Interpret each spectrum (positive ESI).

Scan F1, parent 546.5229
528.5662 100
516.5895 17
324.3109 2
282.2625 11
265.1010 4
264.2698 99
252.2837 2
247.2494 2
The ion is C36H68NO2+. This scan alone may not settle the call. Some main peaks are unassigned, so the spectrum may be mixed. RT = 57.7 min

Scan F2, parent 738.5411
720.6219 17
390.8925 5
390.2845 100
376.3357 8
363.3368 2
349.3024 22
The ion is C42H77NO7P+. This scan alone may not settle the call. RT = 57.9 min

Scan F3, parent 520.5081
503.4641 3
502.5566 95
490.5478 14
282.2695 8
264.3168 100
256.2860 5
The ion is C34H66NO2+. This scan alone may not settle the call. Some main peaks are unassigned, so the spectrum may be mixed. RT = 58.0 min

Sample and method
Organism: Homo sapiens
Mass spectrometer: LTQ Orbitrap Velos
Preparation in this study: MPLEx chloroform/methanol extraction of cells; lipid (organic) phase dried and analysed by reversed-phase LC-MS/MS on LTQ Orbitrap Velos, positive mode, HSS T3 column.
Run details: material: primary human airway epithelial cells; time: 0 h; treatment: icMERS-CoV infection; method: lipidomics, positive mode, LC-MS/MS, LTQ Orbitrap Velos; extract: MPLEx chloroform/methanol, lipid phase
Study: Primary human airway epithelial cells lipidome response to an icMERS coronavirus
